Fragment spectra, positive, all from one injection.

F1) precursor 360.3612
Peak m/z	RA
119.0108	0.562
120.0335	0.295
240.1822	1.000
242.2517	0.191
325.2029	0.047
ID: Composition C25H46N+; not identified further. This scan alone may not settle the call. Retention time: 1137 s.

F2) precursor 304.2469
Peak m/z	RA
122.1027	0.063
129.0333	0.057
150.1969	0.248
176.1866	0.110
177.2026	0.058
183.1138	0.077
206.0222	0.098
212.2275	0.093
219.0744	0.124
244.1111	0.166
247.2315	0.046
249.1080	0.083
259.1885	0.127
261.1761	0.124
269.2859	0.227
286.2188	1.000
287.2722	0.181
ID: Ion formula probably C16H34NO4+. This scan alone may not settle the call. Much of the strong signal is not assigned to this ion. Retention time: 1049 s.

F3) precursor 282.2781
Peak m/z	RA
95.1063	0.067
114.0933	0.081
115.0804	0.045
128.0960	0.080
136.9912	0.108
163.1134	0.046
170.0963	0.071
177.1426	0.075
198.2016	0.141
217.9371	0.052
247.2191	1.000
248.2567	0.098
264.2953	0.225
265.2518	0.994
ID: Ion formula probably C18H36NO+. Retention time: 1151 s.

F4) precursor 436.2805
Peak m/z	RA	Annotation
95.0855	0.130	C7H11+
97.1008	0.046	C7H13+
98.9841	0.321	H4O4P+
109.1009	0.082	C8H13+
123.1166	0.074	C9H15+
155.0099	1.000	C3H8O5P+
180.0412	0.049	C5H11NO4P+
184.0728	0.131	C5H15NO4P+
221.2252	0.051	C16H29+
239.2369	0.150	C16H31O+
264.2684	0.543	C18H34N+
282.2785	0.885	C18H36NO+
313.2741	0.086	C19H37O3+
362.2440	0.142	C18H37NO4P+
393.2414	0.140
418.2712	0.131	C21H41NO5P+
436.2805	0.348	C21H43NO6P+ precursor
ID: A weak lead: LPE O-16:2, C21H42NO6P, [M+H]+. (p = 0.68). Retention time: 1130 s.

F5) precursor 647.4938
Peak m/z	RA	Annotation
184.0732	0.084
194.1147	0.404	C9H17NNaO2+
220.1302	1.000	C11H19NNaO2+
233.1381	0.071	C11H21O5+
250.1409	0.159	C12H21NNaO3+
318.2401	0.126	C18H33NNaO2+
320.2549	0.078	C18H35NNaO2+
350.2294	0.154	C18H33NNaO4+
647.4938	0.435	C36H68N2NaO6+ precursor
ID: Ion C36H68N2NaO6+, likely [M+Na]+ of C36H68N2O6; structure open. (p = 0.76). Retention time: 1068 s.

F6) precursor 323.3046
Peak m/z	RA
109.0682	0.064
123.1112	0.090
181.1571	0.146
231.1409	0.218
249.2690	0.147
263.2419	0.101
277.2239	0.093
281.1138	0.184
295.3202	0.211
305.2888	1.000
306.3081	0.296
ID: Composition C20H39N2O+; not identified further. This scan alone may not settle the call. Much of the strong signal is not assigned to this ion. Retention time: 1061 s.

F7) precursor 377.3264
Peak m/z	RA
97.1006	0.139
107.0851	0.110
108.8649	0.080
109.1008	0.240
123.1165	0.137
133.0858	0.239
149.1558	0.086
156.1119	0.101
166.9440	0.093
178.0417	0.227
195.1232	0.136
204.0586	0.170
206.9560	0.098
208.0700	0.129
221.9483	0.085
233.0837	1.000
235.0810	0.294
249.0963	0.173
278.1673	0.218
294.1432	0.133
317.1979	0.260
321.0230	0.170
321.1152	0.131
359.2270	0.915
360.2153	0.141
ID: Low-mass fragments fit 133.0858 C6H13O3+, 123.1165 C9H15+, 109.1008 C8H13+, 107.0851 C8H11+, 97.1006 C7H13+. Possible markers: 133.0858 (polyethylene glycol unit). No formula scored well. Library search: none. Retention time: 1062 s.

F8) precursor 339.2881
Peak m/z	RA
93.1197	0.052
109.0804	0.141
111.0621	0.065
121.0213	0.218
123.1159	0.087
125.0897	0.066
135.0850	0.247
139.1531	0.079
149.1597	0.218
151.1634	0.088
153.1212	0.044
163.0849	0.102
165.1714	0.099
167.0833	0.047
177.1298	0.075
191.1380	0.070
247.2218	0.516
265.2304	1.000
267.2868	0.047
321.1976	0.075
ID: Ion formula probably C21H39O3+. This scan alone may not settle the call. Much of the strong signal is not assigned to this ion. Retention time: 1141 s.

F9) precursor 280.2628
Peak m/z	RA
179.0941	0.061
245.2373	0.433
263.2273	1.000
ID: Composition C18H34NO+; not identified further. This scan alone may not settle the call. Retention time: 1102 s.

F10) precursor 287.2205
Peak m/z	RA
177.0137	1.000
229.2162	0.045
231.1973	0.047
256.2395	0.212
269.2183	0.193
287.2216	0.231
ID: Ion formula probably C16H31O4+. Another ion of the same compound would help confirm this. Much of the strong signal is not assigned to this ion. Retention time: 1040 s.

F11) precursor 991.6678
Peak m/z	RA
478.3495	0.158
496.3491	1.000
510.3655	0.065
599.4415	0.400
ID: Composition C48H101N2O14P2+; not identified further. This scan alone may not settle the call. (p = 0.97). Retention time: 1094 s.

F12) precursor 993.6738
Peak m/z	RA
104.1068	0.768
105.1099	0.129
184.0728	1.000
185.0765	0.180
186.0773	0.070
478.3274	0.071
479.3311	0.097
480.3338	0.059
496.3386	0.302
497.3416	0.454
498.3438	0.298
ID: Ion formula probably C48H101N2O14P2+. What was isolated is the M+2 isotope of that ion. (p = 0.72). Retention time: 1099 s.

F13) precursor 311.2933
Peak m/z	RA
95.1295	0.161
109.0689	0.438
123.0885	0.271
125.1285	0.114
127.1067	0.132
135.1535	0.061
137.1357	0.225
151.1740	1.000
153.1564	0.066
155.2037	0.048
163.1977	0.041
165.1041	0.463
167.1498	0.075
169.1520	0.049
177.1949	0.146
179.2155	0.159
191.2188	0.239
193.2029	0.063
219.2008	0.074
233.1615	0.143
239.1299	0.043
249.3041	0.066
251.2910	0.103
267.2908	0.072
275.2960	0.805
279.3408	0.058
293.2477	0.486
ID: Composition C20H39O2+; not identified further. This scan alone may not settle the call. Much of the strong signal is not assigned to this ion. Retention time: 1104 s.

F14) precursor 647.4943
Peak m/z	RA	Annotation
151.0963	0.044	C6H15O4+
184.0730	0.208
194.1148	0.146	C9H17NNaO2+
206.1147	0.338	C10H17NNaO2+
220.1304	1.000	C11H19NNaO2+
233.1382	0.085	C11H21O5+
250.1410	0.383	C12H21NNaO3+
280.1514	0.558	C13H23NNaO4+
318.2401	0.143	C18H33NNaO2+
320.2553	0.086	C18H35NNaO2+
350.2294	0.168	C18H33NNaO4+
647.4958	0.375	C36H68N2NaO6+ precursor
ID: Ion C36H68N2NaO6+, likely [M+Na]+ of C36H68N2O6; structure open. (p = 0.76). Retention time: 1135 s.

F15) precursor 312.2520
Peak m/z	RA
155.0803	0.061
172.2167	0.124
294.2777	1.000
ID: Composition C18H34NO3+; not identified further. This scan alone may not settle the call. Much of the strong signal is not assigned to this ion. Retention time: 1077 s.

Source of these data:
Source: Mus musculus
Acquired on: LTQ Orbitrap Velos
This injection: method: LC-MS/MS lipidomics, positive mode, C18 150 mm; time: 4 days; extract: MPLEx chloroform/methanol, lipid phase; strain: C57BL/6J; material: brain cortex; treatment: West Nile virus E218A mutant
Project: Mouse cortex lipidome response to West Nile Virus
Tags: omics, lipidomics, WNV
